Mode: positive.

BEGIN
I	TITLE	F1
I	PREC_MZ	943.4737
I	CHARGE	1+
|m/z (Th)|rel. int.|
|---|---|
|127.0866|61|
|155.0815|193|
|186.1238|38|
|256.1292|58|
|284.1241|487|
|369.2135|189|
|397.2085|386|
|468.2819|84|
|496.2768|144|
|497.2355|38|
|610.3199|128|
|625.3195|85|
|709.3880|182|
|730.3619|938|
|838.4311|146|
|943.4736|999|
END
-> Best ion formula, uncertain: C40H67N10O16+. Estimated probability 0.55. RT = 5.3 min.
Annotated peaks: 127.0866 C6H11N2O+; 155.0815 C7H11N2O2+; 186.1238 C8H16N3O2+; 256.1292 C11H18N3O4+; 284.1241 C12H18N3O5+; 838.4311 C37H60N9O13+; 943.4736 C40H67N10O16+ (precursor)

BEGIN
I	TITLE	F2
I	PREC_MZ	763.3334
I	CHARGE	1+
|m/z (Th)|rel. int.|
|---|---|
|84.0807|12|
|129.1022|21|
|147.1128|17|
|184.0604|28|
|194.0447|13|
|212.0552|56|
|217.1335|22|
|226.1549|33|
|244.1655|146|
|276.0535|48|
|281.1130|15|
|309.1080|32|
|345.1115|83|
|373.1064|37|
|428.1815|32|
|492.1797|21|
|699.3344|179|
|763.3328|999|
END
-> Best ion formula, uncertain: C35H51N6O11S+. Estimated probability 0.67. RT = 5.4 min.
Annotated peaks: 84.0807 C5H10N+; 129.1022 C6H13N2O+; 147.1128 C6H15N2O2+; 184.0604 C8H10NO4+; 194.0447 C9H8NO4+; 212.0552 C9H10NO5+; 217.1335 C13H17N2O+; 226.1549 C11H20N3O2+; 244.1655 C11H22N3O3+; 276.0535 C10H14NO6S+; 281.1130 C13H17N2O5+; 309.1080 C14H17N2O6+; 492.1797 C23H30N3O7S+; 699.3344 C34H47N6O10+ loss of CH4OS; 763.3328 C35H51N6O11S+ (precursor)

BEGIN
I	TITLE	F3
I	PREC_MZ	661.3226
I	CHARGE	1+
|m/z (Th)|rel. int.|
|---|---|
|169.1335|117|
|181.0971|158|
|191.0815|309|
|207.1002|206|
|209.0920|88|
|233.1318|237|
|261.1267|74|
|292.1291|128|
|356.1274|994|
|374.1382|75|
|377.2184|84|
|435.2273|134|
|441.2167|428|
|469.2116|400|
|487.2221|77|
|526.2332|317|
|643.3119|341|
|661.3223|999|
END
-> Precursor loses H2O to 643.3119. By mass alone: 169.1335 C9H17N2O+. Candidate ion formulas, none certain: C36H45N4O8+, score 0.11. RT = 5.4 min

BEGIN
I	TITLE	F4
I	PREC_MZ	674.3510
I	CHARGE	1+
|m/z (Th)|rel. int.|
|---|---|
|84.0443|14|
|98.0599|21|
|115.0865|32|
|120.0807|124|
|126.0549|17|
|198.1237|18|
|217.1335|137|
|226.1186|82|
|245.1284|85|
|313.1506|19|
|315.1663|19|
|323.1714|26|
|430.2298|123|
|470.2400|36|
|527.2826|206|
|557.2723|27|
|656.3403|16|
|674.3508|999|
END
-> Likely CC(C)C(NC(=O)C(CO)NC(=O)C(CCC(N)=O)NC(=O)C1CCCN1C(=O)C1CCCN1C(=O)C(N)Cc1ccccc1)C(=O)O or a close isomer (C32H47N7O9, [M+H]+). Estimated probability 0.75. RT = 5.4 min.
Annotated peaks: 84.0443 C4H6NO+; 98.0599 C5H8NO+; 115.0865 C5H11N2O+; 120.0807 C8H10N+; 126.0549 C6H8NO2+; 198.1237 C9H16N3O2+; 217.1335 C13H17N2O+; 226.1186 C10H16N3O3+; 245.1284 C14H17N2O2+; 313.1506 C13H21N4O5+; 315.1663 C13H23N4O5+; 323.1714 C15H23N4O4+; 430.2298 C18H32N5O7+; 470.2400 C24H32N5O5+; 527.2826 C23H39N6O8+; 557.2723 C27H37N6O7+; 656.3403 C32H46N7O8+ loss of H2O; 674.3508 C32H48N7O9+ (precursor)
Ranked candidates for C32H47N7O9 [M+H]+: CC(C)C(NC(=O)C(CO)NC(=O)C(CCC(N)=O)NC(=O)C1CCCN1C(=O)C1CCCN1C(=O)C(N)Cc1ccccc1)C(=O)O: 75%; something else: 25%

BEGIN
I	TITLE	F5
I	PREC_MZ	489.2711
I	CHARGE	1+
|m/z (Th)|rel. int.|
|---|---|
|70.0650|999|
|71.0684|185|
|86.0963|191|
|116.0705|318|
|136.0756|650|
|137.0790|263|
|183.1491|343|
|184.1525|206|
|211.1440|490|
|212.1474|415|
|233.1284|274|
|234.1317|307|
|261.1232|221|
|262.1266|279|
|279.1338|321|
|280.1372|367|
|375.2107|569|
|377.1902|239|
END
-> [M+H]+ of C25H36N4O6; a weak lead is CC(C)CC(N)C(=O)N1CCCC1C(=O)NC(Cc1ccc(O)cc1)C(=O)N1CCCC1C(=O)O or something close to it. Estimated probability 0.52. RT = 5.4 min.
Annotated peaks: 70.0650 C4H8N+; 86.0963 C5H12N+; 116.0705 C5H10NO2+; 136.0756 C8H10NO+; 183.1491 C10H19N2O+; 211.1440 C11H19N2O2+; 233.1284 C13H17N2O2+; 261.1232 C14H17N2O3+; 279.1338 C14H19N2O4+

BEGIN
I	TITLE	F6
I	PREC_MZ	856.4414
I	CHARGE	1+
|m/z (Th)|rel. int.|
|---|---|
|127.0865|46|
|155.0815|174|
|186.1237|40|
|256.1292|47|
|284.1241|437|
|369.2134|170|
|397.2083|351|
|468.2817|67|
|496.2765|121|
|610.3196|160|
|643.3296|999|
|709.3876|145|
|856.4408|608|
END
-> C37H62N9O14+; most likely C37H61N9O14 as [M+H]+. No structure assigned. Estimated probability 0.82. RT = 5.4 min.
Annotated peaks: 127.0865 C6H11N2O+; 155.0815 C7H11N2O2+; 186.1237 C8H16N3O2+; 256.1292 C11H18N3O4+; 284.1241 C12H18N3O5+; 610.3196 C27H44N7O9+; 643.3296 C28H47N6O11+; 856.4408 C37H62N9O14+ (precursor)
Ranked candidates for C37H61N9O14 [M+H]+: CCC(C)C(NC(=O)C(CCC(=O)O)NC(=O)CNC(=O)C1CCCN1C(=O)C(NC(=O)C(N)CC(N)=O)C(C)C)C(=O)NC(C(=O)NC(CCC(=O)O)C(=O)O)C(C)C (in silico): 7%; CC(C)CC(NC(=O)C(CCC(=O)O)NC(=O)CNC(=O)C1CCCN1C(=O)C(NC(=O)C(N)CC(N)=O)C(C)C)C(=O)NC(C(=O)NC(CCC(=O)O)C(=O)O)C(C)C (in silico): 4%; something else: 89%

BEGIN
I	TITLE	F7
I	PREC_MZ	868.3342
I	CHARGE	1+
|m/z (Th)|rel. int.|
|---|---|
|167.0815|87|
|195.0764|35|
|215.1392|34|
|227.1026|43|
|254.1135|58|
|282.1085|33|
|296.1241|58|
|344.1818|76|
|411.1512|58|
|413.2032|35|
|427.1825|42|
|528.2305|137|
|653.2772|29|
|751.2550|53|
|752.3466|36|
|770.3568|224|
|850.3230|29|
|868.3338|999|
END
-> C33H55N7O18P+; most likely C33H54N7O18P as [M+H]+. No structure assigned. Estimated probability 0.81. RT = 5.5 min.
Annotated peaks: 167.0815 C8H11N2O2+; 195.0764 C9H11N2O3+; 215.1392 C10H19N2O3+; 227.1026 C10H15N2O4+; 254.1135 C11H16N3O4+; 282.1085 C12H16N3O5+; 296.1241 C13H18N3O5+; 752.3466 C31H55N5O14P+; 770.3568 C33H52N7O14+ loss of H3PO4; 850.3230 C33H53N7O17P+ loss of H2O; 868.3338 C33H55N7O18P+ (precursor)

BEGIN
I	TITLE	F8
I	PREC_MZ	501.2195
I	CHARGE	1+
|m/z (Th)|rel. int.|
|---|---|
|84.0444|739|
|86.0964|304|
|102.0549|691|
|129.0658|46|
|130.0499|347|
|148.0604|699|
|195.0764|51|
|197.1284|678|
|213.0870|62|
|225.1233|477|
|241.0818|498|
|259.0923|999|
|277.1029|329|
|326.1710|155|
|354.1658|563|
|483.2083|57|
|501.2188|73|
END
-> C21H33N4O10+; most likely C21H32N4O10 as [M+H]+. No structure assigned. Estimated probability 0.87. RT = 5.6 min.
Annotated peaks: 84.0444 C4H6NO+; 86.0964 C5H12N+; 102.0549 C4H8NO2+; 129.0658 C5H9N2O2+; 130.0499 C5H8NO3+; 195.0764 C9H11N2O3+; 197.1284 C10H17N2O2+; 213.0870 C9H13N2O4+; 225.1233 C11H17N2O3+; 241.0818 C10H13N2O5+; 259.0923 C10H15N2O6+; 277.1029 C10H17N2O7+; 326.1710 C15H24N3O5+; 354.1658 C16H24N3O6+; 483.2083 C21H31N4O9+ loss of H2O; 501.2188 C21H33N4O10+ (precursor)
Ranked candidates for C21H32N4O10 [M+H]+: CC(C)CC(NC(=O)C1CCC(=O)N1)C(=O)NC(CCC(=O)O)C(=O)NC(CCC(=O)O)C(=O)O (in silico): 13%; CCC(C)C(NC(=O)C1CCC(=O)N1)C(=O)NC(CCC(=O)O)C(=O)NC(CCC(=O)O)C(=O)O (in silico): 5%; something else: 82%

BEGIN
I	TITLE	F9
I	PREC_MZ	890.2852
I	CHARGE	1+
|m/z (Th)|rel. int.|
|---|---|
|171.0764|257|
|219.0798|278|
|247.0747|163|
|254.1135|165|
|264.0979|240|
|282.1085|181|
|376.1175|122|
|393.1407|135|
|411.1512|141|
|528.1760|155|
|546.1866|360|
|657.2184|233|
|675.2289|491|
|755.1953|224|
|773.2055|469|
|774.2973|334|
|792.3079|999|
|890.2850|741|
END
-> Precursor loses H3PO4 to 792.3079. By mass alone: 171.0764 C7H11N2O3+. RT = 5.7 min

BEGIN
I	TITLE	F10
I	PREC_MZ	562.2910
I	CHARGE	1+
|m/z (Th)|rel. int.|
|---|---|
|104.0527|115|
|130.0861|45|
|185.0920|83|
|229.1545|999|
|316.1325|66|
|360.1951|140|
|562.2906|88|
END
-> C24H44N5O8S+; most likely C24H43N5O8S as [M+H]+. No structure assigned. Estimated probability 0.90. RT = 5.7 min.
Annotated peaks: 104.0527 C4H10NS+; 130.0861 C6H12NO2+; 185.0920 C8H13N2O3+; 229.1545 C11H21N2O3+; 316.1325 C13H22N3O4S+; 360.1951 C16H30N3O4S+; 562.2906 C24H44N5O8S+ (precursor)

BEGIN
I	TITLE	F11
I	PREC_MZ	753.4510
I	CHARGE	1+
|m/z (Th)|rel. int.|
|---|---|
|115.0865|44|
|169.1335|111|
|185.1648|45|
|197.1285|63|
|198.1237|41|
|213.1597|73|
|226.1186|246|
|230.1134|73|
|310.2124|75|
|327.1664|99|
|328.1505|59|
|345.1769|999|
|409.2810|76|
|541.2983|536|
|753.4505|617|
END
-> C35H61N8O10+; most likely C35H60N8O10 as [M+H]+. No structure assigned. Estimated probability 0.80. RT = 5.7 min.
Annotated peaks: 115.0865 C5H11N2O+; 169.1335 C9H17N2O+; 185.1648 C10H21N2O+; 197.1285 C10H17N2O2+; 198.1237 C9H16N3O2+; 213.1597 C11H21N2O2+; 226.1186 C10H16N3O3+; 230.1134 C9H16N3O4+; 310.2124 C16H28N3O3+; 327.1664 C14H23N4O5+; 541.2983 C24H41N6O8+; 753.4505 C35H61N8O10+ (precursor)
Ranked candidates for C35H60N8O10 [M+H]+: CC(C)CC(NC(=O)C(N)C(C)C)C(=O)N1CCCC1C(=O)NC(C(=O)N1CCCC1C(=O)NC(CCC(N)=O)C(=O)NC(C(=O)O)C(C)O)C(C)C (in silico): 6%; CCC(C)C(NC(=O)C(N)C(C)C)C(=O)N1CCCC1C(=O)NC(C(=O)N1CCCC1C(=O)NC(CCC(N)=O)C(=O)NC(C(=O)O)C(C)O)C(C)C (in silico): 4%; something else: 90%

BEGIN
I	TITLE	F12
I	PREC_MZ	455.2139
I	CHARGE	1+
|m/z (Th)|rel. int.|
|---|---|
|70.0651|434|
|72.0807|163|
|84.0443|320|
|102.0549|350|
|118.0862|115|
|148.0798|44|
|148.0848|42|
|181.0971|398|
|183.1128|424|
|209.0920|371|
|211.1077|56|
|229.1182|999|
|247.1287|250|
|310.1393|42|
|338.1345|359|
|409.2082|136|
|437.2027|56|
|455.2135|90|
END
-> C20H31N4O8+; most likely C20H30N4O8 as [M+H]+. No structure assigned. Estimated probability 0.86. RT = 5.7 min.
Annotated peaks: 70.0651 C4H8N+; 72.0807 C4H10N+; 84.0443 C4H6NO+; 102.0549 C4H8NO2+; 118.0862 C5H12NO2+; 181.0971 C9H13N2O2+; 183.1128 C9H15N2O2+; 209.0920 C10H13N2O3+; 211.1077 C10H15N2O3+; 229.1182 C10H17N2O4+; 247.1287 C10H19N2O5+; 310.1393 C14H20N3O5+; 338.1345 C15H20N3O6+; 409.2082 C19H29N4O6+ loss of CH2O2; 437.2027 C20H29N4O7+ loss of H2O; 455.2135 C20H31N4O8+ (precursor)
Ranked candidates for C20H32N4O9 [M+H-H2O]+: CC(C)C(NC(=O)C(CCC(=O)O)NC(=O)C1CCCN1C(=O)C(N)CCC(=O)O)C(=O)O (in silico): 10%; something else: 90%

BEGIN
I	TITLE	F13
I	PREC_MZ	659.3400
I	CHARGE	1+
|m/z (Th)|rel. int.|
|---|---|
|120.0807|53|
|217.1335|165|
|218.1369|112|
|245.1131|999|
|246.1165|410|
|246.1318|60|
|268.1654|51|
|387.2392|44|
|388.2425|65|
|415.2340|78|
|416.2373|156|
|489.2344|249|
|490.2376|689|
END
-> Likely CC(NC(=O)C(N)C(C)C)C(=O)N1CCCC1C(=O)NC(Cc1ccccc1)C(=O)N1CCCC1C(=O)NC(CCC(=O)O)C(=O)O or a close isomer (C32H46N6O9, [M+H]+). Estimated probability 0.78. RT = 5.7 min.
Annotated peaks: 120.0807 C8H10N+; 217.1335 C13H17N2O+; 245.1131 C10H17N2O5+; 268.1654 C13H22N3O3+; 387.2392 C21H31N4O3+; 415.2340 C22H31N4O4+; 489.2344 C24H33N4O7+; 490.2376 C19H34N6O9+•
Ranked candidates for C32H46N6O9 [M+H]+: CC(NC(=O)C(N)C(C)C)C(=O)N1CCCC1C(=O)NC(Cc1ccccc1)C(=O)N1CCCC1C(=O)NC(CCC(=O)O)C(=O)O: 78%; something else: 22%

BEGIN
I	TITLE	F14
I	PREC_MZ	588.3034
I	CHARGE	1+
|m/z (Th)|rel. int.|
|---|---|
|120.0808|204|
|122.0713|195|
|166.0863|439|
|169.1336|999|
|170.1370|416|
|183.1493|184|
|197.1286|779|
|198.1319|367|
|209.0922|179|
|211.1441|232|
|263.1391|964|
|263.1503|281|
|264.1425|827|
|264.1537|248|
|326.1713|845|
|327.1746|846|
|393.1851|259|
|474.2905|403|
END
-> [M+H]+ of C29H41N5O8; a weak lead is CC(C)C(NC(=O)C1CCCN1)C(=O)NC(CCC(=O)O)C(=O)N1CCCC1C(=O)NC(Cc1ccccc1)C(=O)O or something close to it. Estimated probability 0.50. RT = 5.8 min.
Annotated peaks: 120.0808 C8H10N+; 122.0713 C6H8N3+; 166.0863 C9H12NO2+; 169.1336 C9H17N2O+; 183.1493 C10H19N2O+; 197.1286 C10H17N2O2+; 209.0922 C10H13N2O3+; 211.1441 C11H19N2O2+; 263.1391 C14H19N2O3+; 263.1503 C13H19N4O2+; 326.1713 C15H24N3O5+

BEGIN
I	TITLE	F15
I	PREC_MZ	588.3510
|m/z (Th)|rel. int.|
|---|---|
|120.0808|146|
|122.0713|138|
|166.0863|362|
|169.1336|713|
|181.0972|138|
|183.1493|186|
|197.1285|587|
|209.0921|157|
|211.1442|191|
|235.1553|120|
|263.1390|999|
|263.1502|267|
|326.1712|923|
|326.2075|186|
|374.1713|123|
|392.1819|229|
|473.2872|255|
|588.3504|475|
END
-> Best ion formula, uncertain: C29H46N7O6+. Estimated probability 0.53. RT = 5.8 min.
Annotated peaks: 120.0808 C8H10N+; 122.0713 C6H8N3+; 166.0863 C9H12NO2+; 169.1336 C9H17N2O+; 181.0972 C9H13N2O2+; 183.1493 C10H19N2O+; 197.1285 C10H17N2O2+; 209.0921 C10H13N2O3+; 211.1442 C11H19N2O2+; 235.1553 C12H19N4O+; 263.1390 C14H19N2O3+; 263.1502 C13H19N4O2+; 374.1713 C19H24N3O5+; 392.1819 C19H26N3O6+; 473.2872 C24H37N6O4+; 588.3504 C29H46N7O6+ (precursor)

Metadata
Organism or sample type: Escherichia coli
Instrument: Orbitrap Fusion Lumos
Preparation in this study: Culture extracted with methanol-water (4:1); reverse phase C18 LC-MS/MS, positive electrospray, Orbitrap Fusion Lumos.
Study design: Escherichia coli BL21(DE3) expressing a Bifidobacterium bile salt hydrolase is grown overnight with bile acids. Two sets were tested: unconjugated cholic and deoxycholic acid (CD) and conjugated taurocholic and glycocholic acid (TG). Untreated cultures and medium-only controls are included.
Bile acid set: unconjugated (CD)
Strain: BL21(DE3)
Genotype: expressing Bifidobacterium bile salt hydrolase
Extract: methanol-water (4:1)
Treatment: untreated
Material: bacterial culture
Method: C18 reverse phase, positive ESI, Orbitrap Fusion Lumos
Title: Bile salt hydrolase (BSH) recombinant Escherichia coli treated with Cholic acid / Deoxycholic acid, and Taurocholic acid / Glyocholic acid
Tags: Escherichia coli BL21 (DE3), Cholic Acid, Deoxycholic Acid, Taurochloric acid, Glyococholic acid, Bile salt hydrolase
Repository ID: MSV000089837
